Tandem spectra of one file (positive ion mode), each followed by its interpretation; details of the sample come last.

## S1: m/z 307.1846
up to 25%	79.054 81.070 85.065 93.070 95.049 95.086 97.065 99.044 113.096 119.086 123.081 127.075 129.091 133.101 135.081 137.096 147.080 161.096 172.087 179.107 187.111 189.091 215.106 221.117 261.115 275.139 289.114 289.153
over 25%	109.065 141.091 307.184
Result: Fragments with one fitting formula: 141.091 C8H13O2+, 109.065 C7H9O+, 85.065 C5H9O+. Formula: undetermined. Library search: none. Elutes at 254 s.

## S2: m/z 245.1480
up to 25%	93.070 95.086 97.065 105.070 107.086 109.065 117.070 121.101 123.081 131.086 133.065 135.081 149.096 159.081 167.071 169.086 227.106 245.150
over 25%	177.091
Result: Fragments with one fitting formula: 97.065 C6H9O+. Formula: undetermined. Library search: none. Elutes at 269 s.

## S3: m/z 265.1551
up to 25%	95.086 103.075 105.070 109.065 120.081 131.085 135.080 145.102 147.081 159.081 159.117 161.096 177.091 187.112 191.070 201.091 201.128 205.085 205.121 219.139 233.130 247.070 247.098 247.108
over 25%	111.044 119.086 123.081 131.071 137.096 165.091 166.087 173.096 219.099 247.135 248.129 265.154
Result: Losses from the precursor: NH3 to 248.129, CH4O to 233.130. Best ion formula, uncertain: C14H21N2O3+. Elutes at 272 s.

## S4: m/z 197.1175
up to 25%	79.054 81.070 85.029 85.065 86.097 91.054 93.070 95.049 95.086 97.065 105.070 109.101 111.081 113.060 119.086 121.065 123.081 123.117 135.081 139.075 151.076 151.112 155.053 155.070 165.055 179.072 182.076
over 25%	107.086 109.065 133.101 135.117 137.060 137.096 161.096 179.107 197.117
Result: Losses from the precursor: H2O to 179.107, 2 H2O to 161.096, C2H4O2 to 137.096, CH2O2 + H2O to 133.101. Fragments with one fitting formula: 137.060 C8H9O2+, 135.117 C10H15+, 107.086 C8H11+. Formula: undetermined. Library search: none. Elutes at 278 s.

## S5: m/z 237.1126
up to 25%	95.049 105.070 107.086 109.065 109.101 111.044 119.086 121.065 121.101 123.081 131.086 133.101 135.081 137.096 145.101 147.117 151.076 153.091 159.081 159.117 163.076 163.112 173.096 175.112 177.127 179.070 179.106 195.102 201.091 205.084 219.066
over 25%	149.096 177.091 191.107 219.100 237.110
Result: Losses from the precursor: C2H2O to 195.102, CH2O2 to 191.107, C2H4O2 to 177.091, CH2O2 + H2O to 173.096. Fragments with one fitting formula: 149.096 C10H13O+, 145.101 C11H13+, 135.081 C9H11O+. Formula: undetermined. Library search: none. Elutes at 283 s.

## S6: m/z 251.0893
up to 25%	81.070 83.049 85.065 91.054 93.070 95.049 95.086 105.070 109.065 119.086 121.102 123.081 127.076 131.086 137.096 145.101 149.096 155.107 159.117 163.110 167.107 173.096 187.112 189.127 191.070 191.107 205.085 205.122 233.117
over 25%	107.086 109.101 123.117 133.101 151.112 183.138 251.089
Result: Ion C11H16NaO5+, likely [M+Na]+ of C11H16O5; structure open. Another ion of the same compound would help confirm this. Elutes at 317 s.

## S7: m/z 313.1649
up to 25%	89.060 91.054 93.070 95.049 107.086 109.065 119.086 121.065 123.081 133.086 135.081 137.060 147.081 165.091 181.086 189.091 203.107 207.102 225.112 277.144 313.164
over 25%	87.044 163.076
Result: Ion C16H25O6+, likely [M+H]+ of C16H24O6; structure open. Elutes at 335 s.

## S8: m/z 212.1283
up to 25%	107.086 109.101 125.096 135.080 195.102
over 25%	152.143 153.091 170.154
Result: Best ion formula, uncertain: C11H18NO3+. Elutes at 335 s.

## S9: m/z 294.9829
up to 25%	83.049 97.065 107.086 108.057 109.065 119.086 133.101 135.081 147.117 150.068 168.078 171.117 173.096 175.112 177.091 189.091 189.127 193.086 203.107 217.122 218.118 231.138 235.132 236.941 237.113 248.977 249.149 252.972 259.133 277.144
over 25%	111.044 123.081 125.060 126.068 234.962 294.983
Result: Losses from the precursor: C2H2O to 252.972, CH2O2 to 248.977, C2H4O2 to 234.962. Fragments with one fitting formula: 83.049 C5H7O+. Formula: undetermined. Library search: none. Elutes at 357 s.

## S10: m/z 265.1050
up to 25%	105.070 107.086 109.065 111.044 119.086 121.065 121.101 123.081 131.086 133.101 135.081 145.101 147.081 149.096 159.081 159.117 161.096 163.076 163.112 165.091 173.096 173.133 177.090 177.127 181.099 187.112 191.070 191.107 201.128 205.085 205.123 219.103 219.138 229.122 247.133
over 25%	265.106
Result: Ion C12H18NaO5+, likely [M+Na]+ of C12H18O5; structure open. Elutes at 365 s.

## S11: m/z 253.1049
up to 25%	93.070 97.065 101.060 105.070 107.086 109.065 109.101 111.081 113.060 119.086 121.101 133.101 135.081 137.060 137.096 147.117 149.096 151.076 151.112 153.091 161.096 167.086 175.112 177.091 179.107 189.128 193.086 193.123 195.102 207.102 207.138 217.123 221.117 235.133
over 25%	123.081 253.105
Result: Best ion formula, uncertain: C11H18NaO5+. Elutes at 370 s.

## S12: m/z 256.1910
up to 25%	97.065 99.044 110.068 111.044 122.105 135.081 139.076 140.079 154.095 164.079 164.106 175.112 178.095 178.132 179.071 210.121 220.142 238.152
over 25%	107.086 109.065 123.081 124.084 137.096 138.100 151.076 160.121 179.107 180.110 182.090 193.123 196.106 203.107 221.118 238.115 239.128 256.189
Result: Fragments with one fitting formula: 137.096 C9H13O+, 109.065 C7H9O+, 107.086 C8H11+. Formula: undetermined. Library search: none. Elutes at 383 s.

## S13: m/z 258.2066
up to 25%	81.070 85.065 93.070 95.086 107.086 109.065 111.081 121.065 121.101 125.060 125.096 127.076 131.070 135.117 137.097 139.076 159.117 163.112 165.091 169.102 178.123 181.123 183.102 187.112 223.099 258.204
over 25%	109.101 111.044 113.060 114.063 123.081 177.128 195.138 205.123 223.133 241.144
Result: Ion C14H28NO3+, likely [M+NH4]+ of C14H24O3; structure open. Elutes at 405 s.

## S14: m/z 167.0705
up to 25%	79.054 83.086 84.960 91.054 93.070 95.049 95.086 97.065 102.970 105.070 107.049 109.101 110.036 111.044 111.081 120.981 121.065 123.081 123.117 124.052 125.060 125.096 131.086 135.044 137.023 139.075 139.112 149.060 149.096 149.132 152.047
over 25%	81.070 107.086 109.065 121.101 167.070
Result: Losses from the precursor: CO to 139.075, C2H2O to 125.060, C2H2O3 to 93.070, C3H2O3 to 81.070. Ion C9H11O3+, likely [M+H]+ of C9H10O3; structure open. Elutes at 406 s.

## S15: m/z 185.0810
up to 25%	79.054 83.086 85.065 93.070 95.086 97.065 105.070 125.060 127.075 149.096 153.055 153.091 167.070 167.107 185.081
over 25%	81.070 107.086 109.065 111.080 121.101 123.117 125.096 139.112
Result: Losses from the precursor: H2O to 167.070, CH4O to 153.055, C2H2O3 to 111.080. The ion is C9H13O4+. Elutes at 408 s.

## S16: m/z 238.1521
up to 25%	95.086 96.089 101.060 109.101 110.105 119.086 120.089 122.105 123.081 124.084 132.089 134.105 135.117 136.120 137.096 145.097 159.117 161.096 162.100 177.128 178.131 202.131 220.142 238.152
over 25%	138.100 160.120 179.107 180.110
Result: Losses from the precursor: C2H4O2 to 178.131. The ion is C14H21O3+. The selected precursor is its M+1 isotope peak. Elutes at 410 s.

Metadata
Source given for the study: environmental samples
Instrument: Q Exactive
Study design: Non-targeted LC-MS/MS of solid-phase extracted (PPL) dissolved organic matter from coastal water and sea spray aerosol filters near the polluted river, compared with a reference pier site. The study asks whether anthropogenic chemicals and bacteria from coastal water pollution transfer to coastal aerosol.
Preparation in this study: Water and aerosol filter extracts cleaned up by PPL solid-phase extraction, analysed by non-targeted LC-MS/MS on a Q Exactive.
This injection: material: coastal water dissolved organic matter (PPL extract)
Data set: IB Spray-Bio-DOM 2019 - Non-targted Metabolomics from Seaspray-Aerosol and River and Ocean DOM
